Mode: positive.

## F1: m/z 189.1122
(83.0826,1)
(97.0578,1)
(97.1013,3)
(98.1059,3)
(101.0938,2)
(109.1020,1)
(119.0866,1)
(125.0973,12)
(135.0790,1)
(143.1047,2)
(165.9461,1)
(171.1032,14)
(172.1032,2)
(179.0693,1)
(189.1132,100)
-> Ion formula C9H17O4+; adduct and structure open. A better scan would help confirm this. It comes off at 3.1 min.

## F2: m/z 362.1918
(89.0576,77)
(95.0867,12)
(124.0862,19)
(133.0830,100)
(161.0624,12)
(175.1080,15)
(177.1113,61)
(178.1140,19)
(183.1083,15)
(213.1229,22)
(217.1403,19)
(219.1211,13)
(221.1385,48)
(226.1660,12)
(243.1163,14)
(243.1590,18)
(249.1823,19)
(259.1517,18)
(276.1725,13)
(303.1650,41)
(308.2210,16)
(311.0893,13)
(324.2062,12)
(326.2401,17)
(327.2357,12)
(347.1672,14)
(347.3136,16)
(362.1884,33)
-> Best ion formula, uncertain: C18H29NNaO5+. Another ion of the same compound would help confirm this. It comes off at 3.1 min.

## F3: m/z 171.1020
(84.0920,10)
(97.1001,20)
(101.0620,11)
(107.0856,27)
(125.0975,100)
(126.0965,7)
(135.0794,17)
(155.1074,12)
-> Ion formula C9H15O3+; adduct and structure open. It comes off at 3.1 min.

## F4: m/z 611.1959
(83.0482,5) <C5H7O+>
(153.0216,10)
(167.0737,5)
(177.0547,12) <C10H9O3+>
(195.0257,7)
(233.0820,5) <C13H13O4+>
(245.0453,7) <C13H9O5+>
(261.0811,4) <C7H17O10+>
(263.0557,9) <C13H11O6+>
(286.0568,6)
(301.0730,12)
(303.0869,100) <C16H15O6+>
(304.0896,20)
(345.0880,4)
(350.1981,5)
(413.1169,5)
(421.1779,5)
(423.1795,5) <C25H27O6+>
(424.2040,4)
(449.1433,14) <C22H25O10+>
(450.1458,5)
(465.1373,20) <C22H25O11+>
(609.1816,4)
-> [M+H]+ of C28H34O15; a weak lead is Hesperidin, COc1ccc(C2CC(=O)c3c(O)cc(OC4OC(COC5OC(C)C(O)C(O)C5O)C(O)C(O)C4O)cc3O2)cc1O or something close to it. Class: Flavonoids. It comes off at 3.1 min.
Ranked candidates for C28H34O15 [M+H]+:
  Hesperidin, COc1ccc(C2CC(=O)c3c(O)cc(OC4OC(COC5OC(C)C(O)C(O)C5O)C(O)C(O)C4O)cc3O2)cc1O 63%
  Clematin, COc1cc(C2CC(=O)c3c(O)cc(OC4OC(COC5OC(C)C(O)C(O)C5O)C(O)C(O)C4O)cc3O2)ccc1O 4%
  Neohesperidin, COc1ccc(C2CC(=O)c3c(O)cc(OC4OC(CO)C(O)C(O)C4OC4OC(C)C(O)C(O)C4O)cc3O2)cc1O 4%
  COc1ccc(C=CC(=O)c2c(O)cc(OC3OC(CO)C(O)C(O)C3OC3OC(C)C(O)C(O)C3O)cc2O)cc1O 3%
  something else 26%

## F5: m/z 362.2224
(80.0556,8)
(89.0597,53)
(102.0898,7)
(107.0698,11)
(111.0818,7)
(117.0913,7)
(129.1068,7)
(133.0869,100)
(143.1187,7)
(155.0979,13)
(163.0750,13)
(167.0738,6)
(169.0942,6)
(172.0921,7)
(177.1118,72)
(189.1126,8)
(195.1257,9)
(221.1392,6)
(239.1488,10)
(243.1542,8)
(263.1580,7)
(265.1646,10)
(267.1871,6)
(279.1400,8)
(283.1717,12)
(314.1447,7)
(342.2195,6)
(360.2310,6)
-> Fragments with one fitting formula: 143.1187 C7H15N2O+, 107.0698 C4H11O3+, 89.0597 C4H9O2+. It comes off at 3.1 min.

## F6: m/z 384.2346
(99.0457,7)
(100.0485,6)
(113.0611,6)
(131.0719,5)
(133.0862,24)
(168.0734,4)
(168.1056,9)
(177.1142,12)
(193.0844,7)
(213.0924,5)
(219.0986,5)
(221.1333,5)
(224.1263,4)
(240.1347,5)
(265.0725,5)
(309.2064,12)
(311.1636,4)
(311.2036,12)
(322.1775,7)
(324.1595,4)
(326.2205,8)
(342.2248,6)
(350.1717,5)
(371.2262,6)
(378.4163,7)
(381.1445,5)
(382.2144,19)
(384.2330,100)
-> Best ion formula, uncertain: C18H35NNaO6+. Another ion of the same compound would help confirm this. It comes off at 3.2 min.

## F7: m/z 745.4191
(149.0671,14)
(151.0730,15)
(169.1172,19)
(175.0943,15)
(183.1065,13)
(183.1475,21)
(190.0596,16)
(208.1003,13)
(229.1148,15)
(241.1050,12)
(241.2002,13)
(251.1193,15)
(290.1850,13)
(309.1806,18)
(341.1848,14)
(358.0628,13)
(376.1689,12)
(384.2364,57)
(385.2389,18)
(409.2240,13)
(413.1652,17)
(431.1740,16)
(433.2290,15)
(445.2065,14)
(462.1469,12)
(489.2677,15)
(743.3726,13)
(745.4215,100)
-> Best ion formula, uncertain: C32H66NaO17+. Another ion of the same compound would help confirm this. It comes off at 3.2 min.

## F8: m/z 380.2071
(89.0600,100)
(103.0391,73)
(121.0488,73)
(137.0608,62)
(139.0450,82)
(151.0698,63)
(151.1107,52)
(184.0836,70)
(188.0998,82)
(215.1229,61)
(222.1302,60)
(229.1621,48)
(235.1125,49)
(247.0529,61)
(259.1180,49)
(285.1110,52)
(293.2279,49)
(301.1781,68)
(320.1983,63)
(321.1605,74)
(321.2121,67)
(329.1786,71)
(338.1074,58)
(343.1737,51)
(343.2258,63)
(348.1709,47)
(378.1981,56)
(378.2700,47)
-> Best ion formula, uncertain: C20H30NO6+. A better scan would help confirm this. It comes off at 3.2 min.

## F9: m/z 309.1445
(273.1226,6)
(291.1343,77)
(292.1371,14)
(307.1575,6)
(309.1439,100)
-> Neutral losses: H2O to 291.1343. Candidate ion formulas, none certain: C15H21N2O5+ 0.71. If right, neutral C15H20N2O5, [M+H]+. Assuming C15H21N2O5+: assigned ions: 291.1343 C15H19N2O4+, 273.1226 C15H17N2O3+. It comes off at 3.2 min.

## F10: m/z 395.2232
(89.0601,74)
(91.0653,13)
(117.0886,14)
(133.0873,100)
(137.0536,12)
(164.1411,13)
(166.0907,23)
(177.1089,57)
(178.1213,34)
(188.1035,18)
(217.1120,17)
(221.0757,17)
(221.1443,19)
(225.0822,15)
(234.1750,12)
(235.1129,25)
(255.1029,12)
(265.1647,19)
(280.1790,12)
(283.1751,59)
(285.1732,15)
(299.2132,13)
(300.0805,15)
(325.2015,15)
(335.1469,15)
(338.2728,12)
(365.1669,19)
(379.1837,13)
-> Best ion formula, uncertain: C18H35O9+. A better scan would help confirm this. Much of the strong signal is not assigned to this ion. It comes off at 3.2 min.

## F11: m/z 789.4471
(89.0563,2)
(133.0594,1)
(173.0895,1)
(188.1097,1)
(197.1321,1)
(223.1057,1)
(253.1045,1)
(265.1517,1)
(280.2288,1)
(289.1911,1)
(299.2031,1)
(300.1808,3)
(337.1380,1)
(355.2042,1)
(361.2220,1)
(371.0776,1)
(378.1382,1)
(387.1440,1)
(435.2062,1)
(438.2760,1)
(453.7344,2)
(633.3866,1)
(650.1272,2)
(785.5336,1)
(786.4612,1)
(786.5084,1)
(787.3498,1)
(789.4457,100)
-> Best ion formula, uncertain: C34H70NaO18+. Another ion of the same compound would help confirm this. It comes off at 3.2 min.

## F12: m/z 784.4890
(89.0594,10) <C4H9O2+>
(117.0870,10)
(125.0603,10) <C7H9O2+>
(129.1403,10)
(133.0859,50) <C6H13O3+>
(134.0885,9)
(176.1183,9)
(177.1124,39) <C8H17O4+>
(191.0946,9)
(193.1227,9) <C12H17O2+>
(213.0844,9)
(229.0869,8) <C14H13O3+>
(233.1568,8)
(254.1935,10)
(280.0918,8)
(287.0836,10)
(341.2183,10) <C15H33O8+>
(346.0986,9) <C10H20NO12+>
(353.1979,11)
(381.1534,12) <C19H25O8+>
(397.2879,8) <C30H37+>
(501.2183,8)
(515.2600,11)
(546.3188,12)
(767.4549,8)
(768.4667,21)
(781.4683,8)
(784.4874,100) <precursor>
-> Best ion formula, uncertain: C34H74NO18+. It comes off at 3.2 min.

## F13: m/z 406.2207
(89.0591,77)
(95.0770,14)
(103.0390,11) <C4H7O3+>
(121.0837,15)
(124.0761,15) <C7H10NO+>
(133.0861,100)
(151.0953,16) <C6H15O4+>
(174.0909,14) <C11H12NO+>
(177.1127,51)
(177.1742,13)
(214.1143,17)
(220.1599,11)
(221.1349,23)
(233.0728,16)
(239.1557,18)
(265.1595,13) <C19H21O+>
(287.1469,17) <C14H23O6+>
(290.1473,12)
(296.1049,13)
(329.2231,16)
(341.1695,14)
(345.2078,16) <C21H29O4+>
(346.2246,12)
(347.1599,11)
(354.1489,13)
(371.2042,11)
(389.1992,12)
(404.2273,12)
-> Best ion formula, uncertain: C22H32NO6+. It comes off at 3.2 min.

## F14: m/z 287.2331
(184.1693,100) <C11H22NO+ (piece *CCCNC(=O)CCCCCCC)>
(185.1724,13)
(287.2333,28) <precursor>
-> [M+H]+ of C15H30N2O3, probably carboxymethyl-dimethyl-[3-(octanoylamino)propyl]azanium, CCCCCCCC(=O)NCCC[N+](C)(C)CC(=O)[O-]. It comes off at 3.2 min.
Ranked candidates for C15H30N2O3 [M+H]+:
  carboxymethyl-dimethyl-[3-(octanoylamino)propyl]azanium, CCCCCCCC(=O)NCCC[N+](C)(C)CC(=O)[O-] 81%
  something else 19%

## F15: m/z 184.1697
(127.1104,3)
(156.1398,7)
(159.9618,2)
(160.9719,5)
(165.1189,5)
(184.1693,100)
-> Best ion formula, uncertain: C11H22NO+. It comes off at 3.2 min.

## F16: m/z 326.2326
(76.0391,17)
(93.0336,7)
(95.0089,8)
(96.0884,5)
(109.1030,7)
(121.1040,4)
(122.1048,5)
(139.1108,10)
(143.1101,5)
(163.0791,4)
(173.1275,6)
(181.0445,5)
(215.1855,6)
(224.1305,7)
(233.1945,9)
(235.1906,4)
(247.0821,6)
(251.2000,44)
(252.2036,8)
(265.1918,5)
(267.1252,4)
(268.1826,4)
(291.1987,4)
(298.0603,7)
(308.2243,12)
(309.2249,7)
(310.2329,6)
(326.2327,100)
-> Ion formula C18H32NO4+; adduct and structure open. It comes off at 3.3 min.

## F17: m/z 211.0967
(105.0325,50) <C7H5O+ benzoyl>
(123.0450,6) <C7H7O2+ (piece *OC(=O)c1ccccc1)>
(149.0588,100) <C9H9O2+ (piece *CCOC(=O)c1ccccc1)>
(150.0630,14)
(207.2040,4)
(211.0932,16)
-> [M+H]+ of C11H14O4, probably 2-(2-Hydroxyethoxy)ethyl benzoate, O=C(OCCOCCO)c1ccccc1. Class: Benzene and substituted derivatives. It comes off at 3.3 min.
Ranked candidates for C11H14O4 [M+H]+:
  2-(2-Hydroxyethoxy)ethyl benzoate, O=C(OCCOCCO)c1ccccc1 76%
  something else 24%

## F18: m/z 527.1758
(181.0498,100) <C9H9O4+>
(182.0543,17)
(185.0817,25) <C9H13O4+>
(199.0620,15)
(325.0987,5)
(343.1000,24) <C15H19O9+>
-> [M+H]+ of C24H30O13; a weak lead is COc1cc(C(=O)OCC2OC(Oc3cc(OC)c(OC)c(OC)c3)C(O)C(O)C2O)cc(OC)c1O or something close to it. Class: Tannins. It comes off at 3.3 min.
Ranked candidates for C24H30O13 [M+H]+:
  COc1cc(C(=O)OCC2OC(Oc3cc(OC)c(OC)c(OC)c3)C(O)C(O)C2O)cc(OC)c1O 12%
  COc1cc(OC)c(OC2OC(COC(=O)c3cc(OC)c(O)c(OC)c3)C(O)C(O)C2O)c(OC)c1 (in silico) 4%
  something else 84%

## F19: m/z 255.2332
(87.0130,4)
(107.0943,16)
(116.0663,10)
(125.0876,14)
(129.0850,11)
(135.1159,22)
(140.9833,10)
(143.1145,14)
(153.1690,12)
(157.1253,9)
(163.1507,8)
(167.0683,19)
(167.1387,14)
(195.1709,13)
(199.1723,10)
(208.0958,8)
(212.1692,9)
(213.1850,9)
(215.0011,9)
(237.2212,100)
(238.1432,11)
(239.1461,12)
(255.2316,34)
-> Ion C16H31O2+, likely [M+H]+ of C16H30O2; structure open. It comes off at 3.3 min.

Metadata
Organism: Homo sapiens
Mass spectrometer: maXis
Study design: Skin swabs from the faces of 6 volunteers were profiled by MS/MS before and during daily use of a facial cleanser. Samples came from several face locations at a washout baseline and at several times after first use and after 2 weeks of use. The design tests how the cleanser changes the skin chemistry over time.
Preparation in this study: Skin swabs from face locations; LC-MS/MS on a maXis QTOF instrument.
Time: day 14, 0 hours after use
Material: facial skin swab
Treatment: Colgate facial cleanser
Project: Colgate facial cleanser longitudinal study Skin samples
Tags: Facial cleanser, skin, temporal
